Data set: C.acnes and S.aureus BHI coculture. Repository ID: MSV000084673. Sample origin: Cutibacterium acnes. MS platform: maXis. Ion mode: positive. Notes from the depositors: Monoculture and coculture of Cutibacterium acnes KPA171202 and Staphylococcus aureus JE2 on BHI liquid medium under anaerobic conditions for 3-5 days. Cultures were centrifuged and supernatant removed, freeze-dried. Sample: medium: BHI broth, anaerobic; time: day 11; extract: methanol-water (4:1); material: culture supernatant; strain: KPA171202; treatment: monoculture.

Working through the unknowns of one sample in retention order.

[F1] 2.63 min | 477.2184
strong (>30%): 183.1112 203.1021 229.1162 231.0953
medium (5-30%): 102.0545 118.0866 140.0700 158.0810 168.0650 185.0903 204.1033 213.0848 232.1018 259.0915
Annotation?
Fragments with one fitting formula: 168.0650 C8H10NO3+, 158.0810 C7H12NO3+, 140.0700 C7H10NO2+, 118.0866 C5H12NO2+, 102.0545 C4H8NO2+.

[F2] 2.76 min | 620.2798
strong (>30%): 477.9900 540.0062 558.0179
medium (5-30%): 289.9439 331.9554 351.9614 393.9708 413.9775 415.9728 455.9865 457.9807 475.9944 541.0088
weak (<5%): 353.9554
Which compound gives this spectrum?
Tentative composition C25H42N5O13+. A better scan would help confirm this. Some main peaks are unassigned, so the spectrum may be mixed.

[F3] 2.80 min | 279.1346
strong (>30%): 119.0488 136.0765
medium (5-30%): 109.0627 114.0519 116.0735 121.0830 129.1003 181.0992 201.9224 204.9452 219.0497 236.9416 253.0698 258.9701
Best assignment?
The ion is C14H19N2O4+. A better scan would help confirm this.

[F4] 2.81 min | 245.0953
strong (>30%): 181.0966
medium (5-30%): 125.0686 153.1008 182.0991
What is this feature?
Formula candidates: C10H17N2O3S+ 0.41.

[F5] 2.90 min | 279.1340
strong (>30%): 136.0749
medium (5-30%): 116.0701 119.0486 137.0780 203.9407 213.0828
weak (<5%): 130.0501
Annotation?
Ion C14H19N2O4+, likely [M+H]+ of C14H18N2O4; structure open. Likely class: Carboxylic acids and derivatives. Estimated probability 0.83.
Peak assignments: 136.0749 C8H10NO+ (loss of C6H9NO3); 130.0501 C5H8NO3+ (loss of C9H11NO); 119.0486 C8H7O+ (loss of C6H12N2O3); 116.0701 C5H10NO2+ (loss of C9H9NO2)

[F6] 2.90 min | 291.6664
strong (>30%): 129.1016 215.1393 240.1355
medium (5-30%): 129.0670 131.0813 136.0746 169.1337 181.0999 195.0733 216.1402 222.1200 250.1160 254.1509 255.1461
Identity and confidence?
No confident match or formula.

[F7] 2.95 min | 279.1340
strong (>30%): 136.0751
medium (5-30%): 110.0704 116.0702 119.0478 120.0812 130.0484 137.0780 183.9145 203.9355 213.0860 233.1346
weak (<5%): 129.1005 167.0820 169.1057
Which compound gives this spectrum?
Ion C14H19N2O4+, likely [M+H]+ of C14H18N2O4; structure open. Likely class: Carboxylic acids and derivatives. A better scan would help confirm this. Estimated probability 0.85.
Peak assignments: 213.0860 C9H13N2O4+ (loss of C5H6); 167.0820 C8H11N2O2+ (loss of C6H8O2); 136.0751 C8H10NO+ (loss of C6H9NO3); 120.0812 C8H10N+ (loss of C6H9NO4); 116.0702 C5H10NO2+ (loss of C9H9NO2)

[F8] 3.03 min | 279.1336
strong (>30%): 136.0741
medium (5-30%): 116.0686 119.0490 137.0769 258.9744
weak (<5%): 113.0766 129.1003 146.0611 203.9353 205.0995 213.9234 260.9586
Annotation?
Ion C14H19N2O4+, likely [M+H]+ of C14H18N2O4; structure open.

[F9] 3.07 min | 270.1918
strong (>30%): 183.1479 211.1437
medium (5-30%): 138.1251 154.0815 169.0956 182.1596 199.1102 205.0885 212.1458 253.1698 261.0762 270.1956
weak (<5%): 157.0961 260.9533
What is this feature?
Tentative composition C12H24N5O2+. Likely class: Carboxylic acids and derivatives. A better scan would help confirm this. Estimated probability 0.73.
Candidates for C12H23N5O2 [M+H]+, with the chance of each: cyclo(L-Leu-Arg), CC(C)CC1NC(=O)C(CCCNC(=N)N)NC1=O 0.10; not listed 0.90
Peak assignments: 211.1437 C11H19N2O2+ (loss of CH5N3); 183.1479 C10H19N2O+ (loss of C2H5N3O); 157.0961 C7H13N2O2+ (loss of C5H11N3)

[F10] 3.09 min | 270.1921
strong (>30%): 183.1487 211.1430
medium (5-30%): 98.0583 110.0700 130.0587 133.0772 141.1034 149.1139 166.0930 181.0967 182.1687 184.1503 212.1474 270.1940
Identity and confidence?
Tentatively cyclo(L-Leu-Arg), CC(C)CC1NC(=O)C(CCCNC(=N)N)NC1=O or a related isomer (C12H23N5O2, [M+H]+). Likely class: Carboxylic acids and derivatives. Estimated probability 0.58.
Candidates for C12H23N5O2 [M+H]+, with the chance of each: cyclo(L-Leu-Arg), CC(C)CC1NC(=O)C(CCCNC(=N)N)NC1=O 0.58; CCC(C)C1NC(=O)C(CCCNC(=N)N)NC1=O (in silico) 0.05; not listed 0.37
Peak assignments: 270.1940 C12H24N5O2+ precursor; 211.1430 C11H19N2O2+ (loss of CH5N3); 183.1487 C10H19N2O+ (loss of C2H5N3O); 181.0967 C9H13N2O2+ (loss of C3H11N3); 110.0700 C5H8N3+ (loss of C7H16N2O2)

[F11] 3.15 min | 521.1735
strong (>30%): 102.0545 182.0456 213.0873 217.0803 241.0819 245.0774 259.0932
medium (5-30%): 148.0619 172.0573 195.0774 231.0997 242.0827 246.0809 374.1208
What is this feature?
Ion C19H29N4O13+, likely [M+H]+ of C19H28N4O13; structure open.

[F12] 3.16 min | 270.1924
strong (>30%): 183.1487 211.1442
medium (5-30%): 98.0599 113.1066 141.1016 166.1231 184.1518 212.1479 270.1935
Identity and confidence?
Tentatively cyclo(L-Leu-Arg), CC(C)CC1NC(=O)C(CCCNC(=N)N)NC1=O or a related isomer (C12H23N5O2, [M+H]+). Likely class: Carboxylic acids and derivatives. Estimated probability 0.61.
Candidates for C12H23N5O2 [M+H]+, with the chance of each: cyclo(L-Leu-Arg), CC(C)CC1NC(=O)C(CCCNC(=N)N)NC1=O 0.61; CCC(C)C1NC(=O)C(CCCNC(=N)N)NC1=O (in silico) 0.05; not listed 0.34
Peak assignments: 270.1935 C12H24N5O2+ precursor; 211.1442 C11H19N2O2+ (loss of CH5N3); 183.1487 C10H19N2O+ (loss of C2H5N3O); 166.1231 C10H16NO+ (loss of C2H8N4O); 141.1016 C7H13N2O+ (loss of C5H11N3O); 113.1066 C6H13N2+ (loss of C6H11N3O2); 98.0599 C5H8NO+ (loss of C7H16N4O)

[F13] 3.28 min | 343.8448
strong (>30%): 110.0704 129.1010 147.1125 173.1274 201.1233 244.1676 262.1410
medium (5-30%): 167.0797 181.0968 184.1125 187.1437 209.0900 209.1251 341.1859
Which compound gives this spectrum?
Fragments with one fitting formula: 110.0704 C5H8N3+.

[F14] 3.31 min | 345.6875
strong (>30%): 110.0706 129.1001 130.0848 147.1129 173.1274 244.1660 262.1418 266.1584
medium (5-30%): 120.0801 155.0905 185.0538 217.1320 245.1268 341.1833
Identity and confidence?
Fragments with one fitting formula: 120.0801 C8H10N+, 110.0706 C5H8N3+.

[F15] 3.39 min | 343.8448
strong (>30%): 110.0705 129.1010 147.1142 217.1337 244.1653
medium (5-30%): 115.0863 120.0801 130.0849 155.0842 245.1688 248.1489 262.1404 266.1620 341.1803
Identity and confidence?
Fragments with one fitting formula: 120.0801 C8H10N+, 115.0863 C5H11N2O+, 110.0705 C5H8N3+.

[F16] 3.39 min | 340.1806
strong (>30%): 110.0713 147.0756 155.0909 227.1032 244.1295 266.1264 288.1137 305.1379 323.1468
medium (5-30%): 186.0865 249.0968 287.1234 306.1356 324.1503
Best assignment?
Fragments with one fitting formula: 147.0756 C5H11N2O3+.

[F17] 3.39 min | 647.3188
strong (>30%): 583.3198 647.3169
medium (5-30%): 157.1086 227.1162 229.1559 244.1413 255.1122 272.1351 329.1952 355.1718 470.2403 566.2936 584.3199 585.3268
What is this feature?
Tentative composition C26H47N8O9S+. Estimated probability 0.87.
Peak assignments: 647.3169 C26H47N8O9S+ precursor; 272.1351 C10H18N5O4+; 229.1559 C14H19N3+•; 227.1162 C6H19N4O3S+; 157.1086 C6H13N4O+

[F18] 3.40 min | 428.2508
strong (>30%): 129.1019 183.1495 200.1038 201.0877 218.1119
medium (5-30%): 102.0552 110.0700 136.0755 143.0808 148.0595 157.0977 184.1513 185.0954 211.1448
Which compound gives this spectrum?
Tentatively CCC(C)C(NC(=O)C1CCCN1)C(=O)NC(CCC(N)=O)C(=O)NC(C)C(=O)O or a related isomer (C19H33N5O6, [M+H]+). Likely class: Polypeptides. Estimated probability 0.51.
Candidates for C19H33N5O6 [M+H]+, with the chance of each: CCC(C)C(NC(=O)C1CCCN1)C(=O)NC(CCC(N)=O)C(=O)NC(C)C(=O)O 0.17; CC(C)CC(NC(=O)C1CCCN1)C(=O)NC(CCC(N)=O)C(=O)NC(C)C(=O)O 0.11; not listed 0.72
Peak assignments: 218.1119 C8H16N3O4+; 185.0954 C13H13O+; 183.1495 C10H19N2O+; 148.0595 C5H10NO4+; 143.0808 C6H11N2O2+; 136.0755 C8H10NO+; 129.1019 C6H13N2O+; 102.0552 C4H8NO2+

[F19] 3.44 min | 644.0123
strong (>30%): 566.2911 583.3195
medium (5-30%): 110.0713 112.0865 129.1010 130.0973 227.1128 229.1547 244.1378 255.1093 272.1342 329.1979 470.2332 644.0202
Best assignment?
Fragments with one fitting formula: 130.0973 C5H12N3O+, 112.0865 C5H10N3+.

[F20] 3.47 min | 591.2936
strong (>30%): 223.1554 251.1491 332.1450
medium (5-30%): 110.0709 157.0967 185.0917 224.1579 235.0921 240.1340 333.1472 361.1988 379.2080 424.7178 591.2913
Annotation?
Fragments with one fitting formula: 157.0967 C7H13N2O2+, 110.0709 C5H8N3+.

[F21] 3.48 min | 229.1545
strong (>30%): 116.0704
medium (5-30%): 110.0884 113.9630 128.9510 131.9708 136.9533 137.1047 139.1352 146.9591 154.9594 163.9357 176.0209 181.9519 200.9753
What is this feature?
Tentative composition C11H21N2O3+. Likely class: Carboxylic acids and derivatives. Estimated probability 0.60.
Peak assignments: 116.0704 C5H10NO2+ (loss of C6H11NO)

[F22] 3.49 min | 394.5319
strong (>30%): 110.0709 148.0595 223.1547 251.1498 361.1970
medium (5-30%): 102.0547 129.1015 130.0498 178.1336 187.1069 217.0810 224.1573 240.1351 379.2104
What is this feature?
Fragments with one fitting formula: 130.0498 C5H8NO3+, 110.0709 C5H8N3+, 102.0547 C4H8NO2+.

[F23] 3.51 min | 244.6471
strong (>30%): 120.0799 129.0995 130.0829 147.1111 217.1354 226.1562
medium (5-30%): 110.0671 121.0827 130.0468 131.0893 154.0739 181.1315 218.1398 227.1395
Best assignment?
No confident match or formula.

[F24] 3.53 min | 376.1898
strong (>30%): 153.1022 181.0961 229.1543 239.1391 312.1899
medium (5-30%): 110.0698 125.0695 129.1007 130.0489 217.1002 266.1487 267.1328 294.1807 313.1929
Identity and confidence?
Tentative composition C16H30N3O5S+. Estimated probability 0.66.
Peak assignments: 312.1899 C15H26N3O4+ (loss of CH4OS); 294.1807 C15H24N3O3+ (loss of CH6O2S); 267.1328 C13H19N2O4+ (loss of C3H11NOS); 266.1487 C13H20N3O3+ (loss of C3H10O2S); 239.1391 C12H19N2O3+ (loss of C4H11NO2S); 229.1543 C11H21N2O3+ (loss of C5H9NO2S); 217.1002 C9H17N2O2S+ (loss of C7H13NO3); 181.0961 C9H13N2O2+ (loss of C7H17NO3S); 153.1022 C8H13N2O+; 130.0489 C5H8NO3+

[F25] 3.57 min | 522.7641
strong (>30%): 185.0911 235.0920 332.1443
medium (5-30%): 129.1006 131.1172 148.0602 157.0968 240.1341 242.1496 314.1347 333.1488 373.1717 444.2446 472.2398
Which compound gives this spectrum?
Fragments with one fitting formula: 157.0968 C7H13N2O2+, 148.0602 C5H10NO4+.

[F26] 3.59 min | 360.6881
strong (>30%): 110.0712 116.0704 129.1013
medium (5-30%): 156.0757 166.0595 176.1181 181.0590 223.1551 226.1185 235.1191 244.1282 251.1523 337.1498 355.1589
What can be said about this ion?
Fragments with one fitting formula: 156.0757 C6H10N3O2+, 116.0704 C5H10NO2+, 110.0712 C5H8N3+.

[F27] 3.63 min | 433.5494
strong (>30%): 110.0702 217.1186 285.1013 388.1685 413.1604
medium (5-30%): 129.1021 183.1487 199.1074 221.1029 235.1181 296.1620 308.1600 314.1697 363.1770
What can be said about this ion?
Fragments with one fitting formula: 129.1021 C6H13N2O+.

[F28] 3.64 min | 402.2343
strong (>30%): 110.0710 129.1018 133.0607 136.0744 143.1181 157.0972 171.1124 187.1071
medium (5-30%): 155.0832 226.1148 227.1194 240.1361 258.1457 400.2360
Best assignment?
Tentative composition C17H32N5O6+. Estimated probability 0.57.
Peak assignments: 240.1361 C14H16N4+•; 226.1148 C5H16N5O5+ (loss of C12H16O); 187.1071 C8H15N2O3+; 171.1124 C8H15N2O2+; 157.0972 C7H13N2O2+; 143.1181 C7H15N2O+; 133.0607 C4H9N2O3+; 129.1018 C6H13N2O+; 110.0710 C5H8N3+

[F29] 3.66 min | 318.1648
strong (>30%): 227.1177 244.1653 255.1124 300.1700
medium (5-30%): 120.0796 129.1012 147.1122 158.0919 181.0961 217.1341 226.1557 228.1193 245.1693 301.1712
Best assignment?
Losses from the precursor: C2H2O3 to 244.1653. Fragments with one fitting formula: 158.0919 C6H12N3O2+, 147.1122 C6H15N2O2+.
